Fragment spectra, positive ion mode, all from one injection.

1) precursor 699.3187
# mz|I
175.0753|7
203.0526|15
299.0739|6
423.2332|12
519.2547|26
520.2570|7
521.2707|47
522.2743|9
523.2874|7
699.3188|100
Losses from the precursor: C6H8O6 to 523.2874, C6H12O6 to 519.2547. Formula: undetermined. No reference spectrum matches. Eluted at 3.2 min.

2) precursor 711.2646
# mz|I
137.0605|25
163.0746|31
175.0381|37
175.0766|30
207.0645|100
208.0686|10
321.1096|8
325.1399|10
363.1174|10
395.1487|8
Ion formula probably C37H43O14+. Another ion of the same compound would help confirm this. Eluted at 3.4 min.
Peak formulas, by exact mass: 137.0605 = C8H9O2+; 163.0746 = C10H11O2+; 175.0381 = C10H7O3+; 175.0766 = C11H11O2+; 207.0645 = C11H11O4+; 321.1096 = C20H17O4+; 363.1174 = C29H15+; 395.1487 = C23H23O6+

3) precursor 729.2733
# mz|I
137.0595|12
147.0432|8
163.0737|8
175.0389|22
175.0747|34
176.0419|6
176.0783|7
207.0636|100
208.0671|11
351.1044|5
C37H45O15+; most likely C37H44O15 as [M+H]+. No structure assigned. Eluted at 3.4 min.
Peak formulas, by exact mass: 137.0595 = C8H9O2+; 147.0432 = C9H7O2+; 175.0389 = C10H7O3+; 175.0747 = C11H11O2+; 207.0636 = C11H11O4+; 351.1044 = C17H19O8+

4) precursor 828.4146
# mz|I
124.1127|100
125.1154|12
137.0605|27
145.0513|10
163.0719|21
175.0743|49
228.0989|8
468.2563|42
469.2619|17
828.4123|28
By mass alone: 124.1127 C8H14N+. Formula: undetermined. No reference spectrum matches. Eluted at 3.4 min.

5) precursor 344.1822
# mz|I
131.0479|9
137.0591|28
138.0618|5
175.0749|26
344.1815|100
Ion formula probably C18H27NNaO4+. Eluted at 3.6 min.
Peak formulas, by exact mass: 137.0591 = C8H9O2+; 175.0749 = C11H11O2+; 344.1815 = C18H27NNaO4+ (precursor)

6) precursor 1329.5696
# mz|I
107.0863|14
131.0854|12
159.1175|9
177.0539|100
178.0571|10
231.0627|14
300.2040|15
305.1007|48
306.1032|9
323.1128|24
By mass alone: 159.1175 C12H15+, 131.0854 C10H11+, 107.0863 C8H11+. Formula: undetermined. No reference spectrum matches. Eluted at 4.2 min.

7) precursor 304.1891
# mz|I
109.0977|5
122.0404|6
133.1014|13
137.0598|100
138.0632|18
Ion formula probably C18H26NO3+. Eluted at 4.7 min.
Peak formulas, by exact mass: 133.1014 = C10H13+; 137.0598 = C8H9O2+

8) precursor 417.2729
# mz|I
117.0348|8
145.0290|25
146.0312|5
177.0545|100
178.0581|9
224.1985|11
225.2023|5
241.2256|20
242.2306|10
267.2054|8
C24H37N2O4+; most likely C24H36N2O4 as [M+H]+. No structure assigned. Eluted at 4.9 min.
Peak formulas, by exact mass: 145.0290 = C9H5O2+; 177.0545 = C10H9O3+; 241.2256 = C14H29N2O+; 267.2054 = C15H27N2O2+
Possible structures for C24H36N2O4 [M+H]+ (probability): C=CCCCCCCCC(=O)NCCCCNC(=O)C=Cc1ccc(O)c(OC)c1 (in silico), p=0.20; other, p=0.80

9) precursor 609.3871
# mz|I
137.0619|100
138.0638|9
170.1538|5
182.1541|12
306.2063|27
Composition C34H54N2NaO6+; not identified further. Another ion of the same compound would help confirm this. Some main peaks are unassigned, so the spectrum may be mixed. Eluted at 5.0 min.

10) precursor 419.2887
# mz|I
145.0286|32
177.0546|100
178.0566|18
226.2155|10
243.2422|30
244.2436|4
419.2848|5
C24H39N2O4+; most likely C24H38N2O4 as [M+H]+. No structure assigned. Eluted at 5.1 min.
Peak formulas, by exact mass: 145.0286 = C9H5O2+; 177.0546 = C10H9O3+; 226.2155 = C14H28NO+; 243.2422 = C14H31N2O+

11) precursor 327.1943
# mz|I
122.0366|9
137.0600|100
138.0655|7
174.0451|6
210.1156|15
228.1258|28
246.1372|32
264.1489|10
C21H27O3+; most likely C21H26O3 as [M+H]+. No structure assigned. Eluted at 5.3 min.
Peak formulas, by exact mass: 137.0600 = C8H9O2+
Possible structures for C21H26O3 [M+H]+ (probability): COc1cc(CCC(=O)CCCCCc2ccccc2)ccc1O (in silico), p=0.18; other, p=0.82

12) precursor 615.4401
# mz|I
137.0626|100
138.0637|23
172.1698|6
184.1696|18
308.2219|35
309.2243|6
Composition C36H59N2O6+; not identified further. Some main peaks are unassigned, so the spectrum may be mixed. Eluted at 5.3 min.

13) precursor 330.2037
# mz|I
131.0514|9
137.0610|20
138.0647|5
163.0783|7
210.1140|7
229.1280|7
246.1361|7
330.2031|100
Ion formula probably C18H29NNaO3+. Eluted at 5.3 min.

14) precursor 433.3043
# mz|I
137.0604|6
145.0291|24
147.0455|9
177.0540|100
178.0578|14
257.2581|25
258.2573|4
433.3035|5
C25H41N2O4+; most likely C25H40N2O4 as [M+H]+. No structure assigned. Eluted at 5.4 min.
Peak formulas, by exact mass: 137.0604 = C8H9O2+; 145.0291 = C9H5O2+; 177.0540 = C10H9O3+; 257.2581 = C15H33N2O+; 433.3035 = C25H41N2O4+ (precursor)

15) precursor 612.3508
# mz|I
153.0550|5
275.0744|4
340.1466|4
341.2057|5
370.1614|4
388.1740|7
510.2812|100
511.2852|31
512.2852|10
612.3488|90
Candidate ion formulas, none certain: C33H51NNaO8+, score 0.19. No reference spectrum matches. Eluted at 6.3 min.

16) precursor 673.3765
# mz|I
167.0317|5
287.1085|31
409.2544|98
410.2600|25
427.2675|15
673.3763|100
C32H58NaO13+; most likely C32H58O13 as [M+Na]+. No structure assigned. Eluted at 6.5 min.
Peak formulas, by exact mass: 167.0317 = C6H8NaO4+; 409.2544 = C21H38NaO6+; 673.3763 = C32H58NaO13+ (precursor)

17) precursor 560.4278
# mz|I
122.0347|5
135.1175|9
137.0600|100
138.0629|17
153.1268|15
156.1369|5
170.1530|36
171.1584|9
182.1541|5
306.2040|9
C34H58NO5+; most likely C34H57NO5 as [M+H]+. No structure assigned. Likely class: Fatty Acyls. Eluted at 8.3 min.
Peak formulas, by exact mass: 135.1175 = C10H15+; 137.0600 = C8H9O2+; 153.1268 = C10H17O+; 156.1369 = C9H18NO+; 170.1530 = C10H20NO+; 182.1541 = C11H20NO+; 306.2040 = C18H28NO3+

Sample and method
Organism: Capsicum annuum
MS platform: maXis
Material: fruit
Method: maXis QTOF, C18, positive mode
Project: 3D Nightshade MaXis
